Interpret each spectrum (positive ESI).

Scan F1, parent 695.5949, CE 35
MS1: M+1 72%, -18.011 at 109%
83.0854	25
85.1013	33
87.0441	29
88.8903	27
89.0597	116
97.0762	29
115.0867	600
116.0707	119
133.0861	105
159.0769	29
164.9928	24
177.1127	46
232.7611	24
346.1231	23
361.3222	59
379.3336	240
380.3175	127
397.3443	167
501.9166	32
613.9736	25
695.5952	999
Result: Best ion formula, uncertain: C41H79N2O6+. Elutes at 421 s.
Annotated peaks: 83.0854 = C6H11+ | 85.1013 = C6H13+ | 87.0441 = C4H7O2+ | 97.0762 = C5H9N2+ | 115.0867 = C5H11N2O+ | 116.0707 = C5H10NO2+ | 159.0769 = C6H11N2O3+ | 361.3222 = C23H41N2O+ | 379.3336 = C23H43N2O2+ | 380.3175 = C23H42NO3+ | 397.3443 = C23H45N2O3+ | 695.5952 = C41H79N2O6+ (precursor)

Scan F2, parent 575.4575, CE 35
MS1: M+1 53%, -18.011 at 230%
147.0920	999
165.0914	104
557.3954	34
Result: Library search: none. Formula: undetermined. Low-mass fragments fit 165.0914 C10H13O2+, 147.0920 C9H11N2+. Elutes at 411 s.

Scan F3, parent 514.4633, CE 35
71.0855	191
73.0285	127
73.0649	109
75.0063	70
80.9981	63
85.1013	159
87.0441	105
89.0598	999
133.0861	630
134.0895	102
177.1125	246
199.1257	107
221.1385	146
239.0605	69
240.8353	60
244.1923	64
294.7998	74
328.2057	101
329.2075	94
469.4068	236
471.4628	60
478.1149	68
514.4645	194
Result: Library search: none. Formula: undetermined. Low-mass fragments fit 89.0598 C4H9O2+, 87.0441 C4H7O2+, 85.1013 C6H13+, 73.0649 C4H9O+, 73.0285 C3H5O2+, 71.0855 C5H11+. Commonly read as 89.0598 (polyethylene glycol unit), though other structures fit. The spectrum may be mixed. Elutes at 421 s.

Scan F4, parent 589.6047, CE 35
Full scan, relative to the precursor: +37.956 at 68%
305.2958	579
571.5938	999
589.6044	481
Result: Best ion formula, uncertain: C39H77N2O+. This scan alone may not settle the call. Elutes at 415 s.
Annotated peaks: 305.2958 = C20H37N2+ | 571.5938 = C39H75N2+ (H2O lost) | 589.6044 = C39H77N2O+ (precursor)

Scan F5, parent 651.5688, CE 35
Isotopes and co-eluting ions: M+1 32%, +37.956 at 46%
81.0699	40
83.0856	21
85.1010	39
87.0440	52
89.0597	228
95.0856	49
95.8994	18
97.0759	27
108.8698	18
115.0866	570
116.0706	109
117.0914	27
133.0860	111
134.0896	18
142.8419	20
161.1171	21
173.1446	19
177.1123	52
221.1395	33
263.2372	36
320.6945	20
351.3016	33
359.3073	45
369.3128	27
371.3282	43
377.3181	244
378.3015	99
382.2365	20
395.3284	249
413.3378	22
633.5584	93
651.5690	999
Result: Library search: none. Formula: undetermined. Losses from the precursor: H2O to 633.5584. Low-mass fragments fit 116.0706 C5H10NO2+, 115.0866 C5H11N2O+, 95.0856 C7H11+, 89.0597 C4H9O2+, 87.0440 C4H7O2+, 85.1010 C6H13+, 81.0699 C6H9+. Commonly read as 89.0597 (polyethylene glycol unit), though other structures fit. Elutes at 419 s.

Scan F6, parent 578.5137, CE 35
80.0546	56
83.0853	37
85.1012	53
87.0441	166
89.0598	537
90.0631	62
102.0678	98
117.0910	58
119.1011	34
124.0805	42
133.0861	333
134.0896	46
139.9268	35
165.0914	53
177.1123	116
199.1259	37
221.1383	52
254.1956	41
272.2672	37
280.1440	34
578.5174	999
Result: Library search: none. Formula: undetermined. Low-mass fragments fit 165.0914 C10H13O2+, 117.0910 C6H13O2+, 89.0598 C4H9O2+, 87.0441 C4H7O2+, 85.1012 C6H13+, 83.0853 C6H11+. Commonly read as 89.0598 (polyethylene glycol unit), though other structures fit. The spectrum may be mixed. Elutes at 411 s.

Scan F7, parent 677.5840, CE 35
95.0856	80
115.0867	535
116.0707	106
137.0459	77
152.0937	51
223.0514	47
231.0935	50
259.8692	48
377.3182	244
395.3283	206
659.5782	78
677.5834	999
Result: C41H77N2O5+; most likely C41H76N2O5 as [M+H]+. No structure assigned. Likely class: Carboxylic acids and derivatives. Elutes at 420 s.
Ranked candidates for C41H76N2O5 [M+H]+: CCCCCCCCC=CCCCCCCCC(=O)OC(C=CCCCCCCCC)CCCCCCC(=O)NC(CCCN)C(=O)O, p=0.06 | CCCCCCCCC=CCCCCCCCC(=O)OC(CCCCCC=CCCCCCCCC)CC(=O)NC(CCCN)C(=O)O (in silico), p=0.05 | not listed, p=0.89
Annotated peaks: 95.0856 = C7H11+ | 115.0867 = C5H11N2O+ | 116.0707 = C5H10NO2+ | 395.3283 = C23H43N2O3+ | 677.5834 = C41H77N2O5+ (precursor)

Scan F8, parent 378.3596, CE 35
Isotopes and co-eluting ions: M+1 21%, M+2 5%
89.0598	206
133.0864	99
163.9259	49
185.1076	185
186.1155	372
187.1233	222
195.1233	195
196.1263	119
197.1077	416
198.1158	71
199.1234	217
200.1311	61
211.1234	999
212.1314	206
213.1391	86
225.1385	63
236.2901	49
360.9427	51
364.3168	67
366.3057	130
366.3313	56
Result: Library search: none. Formula: undetermined. Low-mass fragments fit 89.0598 C4H9O2+. Commonly read as 89.0598 (polyethylene glycol unit), though other structures fit. Elutes at 422 s.

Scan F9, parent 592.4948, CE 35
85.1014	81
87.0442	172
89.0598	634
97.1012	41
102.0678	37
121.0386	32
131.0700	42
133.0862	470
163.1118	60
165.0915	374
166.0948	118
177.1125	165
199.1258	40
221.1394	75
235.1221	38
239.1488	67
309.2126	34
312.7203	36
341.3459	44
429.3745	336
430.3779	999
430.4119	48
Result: Best ion formula, uncertain: C36H66NO5+. This spectrum alone may not be enough to confirm it. The spectrum may be mixed. Elutes at 420 s.
Annotated peaks: 85.1014 = C6H13+ | 87.0442 = C4H7O2+ | 97.1012 = C7H13+ | 131.0700 = C6H11O3+ | 163.1118 = C11H15O+ | 165.0915 = C10H13O2+ | 429.3745 = C29H49O2+

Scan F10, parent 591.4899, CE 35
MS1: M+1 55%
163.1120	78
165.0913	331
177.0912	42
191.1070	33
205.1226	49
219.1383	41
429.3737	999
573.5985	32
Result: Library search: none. Formula: undetermined. Low-mass fragments fit 165.0913 C10H13O2+, 163.1120 C11H15O+. Elutes at 416 s.

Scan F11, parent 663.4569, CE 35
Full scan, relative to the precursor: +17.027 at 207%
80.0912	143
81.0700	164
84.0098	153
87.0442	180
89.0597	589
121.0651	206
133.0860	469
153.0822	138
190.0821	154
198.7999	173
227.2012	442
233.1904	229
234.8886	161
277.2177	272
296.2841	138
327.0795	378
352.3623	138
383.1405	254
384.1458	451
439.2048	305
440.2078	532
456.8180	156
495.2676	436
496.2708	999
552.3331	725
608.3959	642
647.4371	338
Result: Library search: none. Formula: undetermined. Low-mass fragments fit 121.0651 C8H9O+, 89.0597 C4H9O2+, 87.0442 C4H7O2+, 81.0700 C6H9+. Commonly read as 89.0597 (polyethylene glycol unit), though other structures fit. Elutes at 410 s.

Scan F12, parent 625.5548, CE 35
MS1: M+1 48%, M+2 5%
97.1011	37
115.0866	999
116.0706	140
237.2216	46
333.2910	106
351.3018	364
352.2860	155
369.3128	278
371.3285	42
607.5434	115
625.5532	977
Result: [M+H]+ of C37H72N2O5; a weak lead is CCCCCCCCCCCCCCCC(=O)OC(CCCCCCCCCCCCC)CC(=O)NC(CCCN)C(=O)O or something close to it. Likely class: Carboxylic acids and derivatives. Elutes at 414 s.
Ranked candidates for C37H72N2O5 [M+H]+: CCCCCCCCCCCCCCCC(=O)OC(CCCCCCCCCCCCC)CC(=O)NC(CCCN)C(=O)O, p=0.42 | CCCCCCCCCCCCCCCC(=O)OC(CCCCCCCC)CCCCCCC(=O)NC(CCCN)C(=O)O, p=0.04 | not listed, p=0.54
Annotated peaks: 115.0866 = C5H11N2O+ | 116.0706 = C5H10NO2+ | 237.2216 = C16H29O+ | 333.2910 = C21H37N2O+ | 351.3018 = C21H39N2O2+ | 352.2860 = C21H38NO3+ | 369.3128 = C21H41N2O3+ | 371.3285 = C21H43N2O3+ | 607.5434 = C37H71N2O4+ (H2O lost) | 625.5532 = C37H73N2O5+ (precursor)

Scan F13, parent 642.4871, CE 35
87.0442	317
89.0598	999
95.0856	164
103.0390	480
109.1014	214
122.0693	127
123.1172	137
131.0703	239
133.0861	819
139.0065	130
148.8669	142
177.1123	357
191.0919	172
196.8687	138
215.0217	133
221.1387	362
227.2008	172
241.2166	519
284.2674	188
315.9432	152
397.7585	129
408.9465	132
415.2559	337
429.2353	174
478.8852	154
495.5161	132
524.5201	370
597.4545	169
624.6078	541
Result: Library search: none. Formula: undetermined. Low-mass fragments fit 131.0703 C6H11O3+, 123.1172 C9H15+, 109.1014 C8H13+, 103.0390 C4H7O3+, 95.0856 C7H11+, 89.0598 C4H9O2+, 87.0442 C4H7O2+. Commonly read as 89.0598 (polyethylene glycol unit), though other structures fit. The spectrum may be mixed. Elutes at 412 s.

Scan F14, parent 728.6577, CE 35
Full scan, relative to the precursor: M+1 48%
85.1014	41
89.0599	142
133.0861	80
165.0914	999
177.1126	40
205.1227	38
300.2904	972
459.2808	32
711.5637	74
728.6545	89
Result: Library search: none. Candidate ion formulas, none certain: C47H86NO4+ (84% of fragment height). If right, neutral C47H82O4, [M+NH4]+. If C47H86NO4+: fragment formulas: 300.2904 C18H38NO2+, 165.0914 C10H13O2+, 85.1014 C6H13+. Elutes at 418 s.

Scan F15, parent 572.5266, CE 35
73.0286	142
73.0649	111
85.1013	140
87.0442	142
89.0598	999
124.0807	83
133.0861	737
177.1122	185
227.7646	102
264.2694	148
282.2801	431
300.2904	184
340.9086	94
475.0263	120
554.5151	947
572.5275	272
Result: C34H70NO5+; most likely C34H69NO5 as [M+H]+. No structure assigned. The spectrum may be mixed. Elutes at 410 s.
Annotated peaks: 73.0286 = C3H5O2+ | 73.0649 = C4H9O+ | 85.1013 = C6H13+ | 87.0442 = C4H7O2+ | 264.2694 = C18H34N+ | 282.2801 = C18H36NO+ | 300.2904 = C18H38NO2+ | 554.5151 = C34H68NO4+ (H2O lost) | 572.5275 = C34H70NO5+ (precursor)

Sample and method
Sample origin: Homo sapiens
Instrument: Obitrap ID-X Tribrid
Sample: method: reversed-phase C18, positive ESI, lipidomics; decomposition stage: Skeletonised; clinical group: deceased body donor; material: tibial bone; time: 219 days post-mortem
Data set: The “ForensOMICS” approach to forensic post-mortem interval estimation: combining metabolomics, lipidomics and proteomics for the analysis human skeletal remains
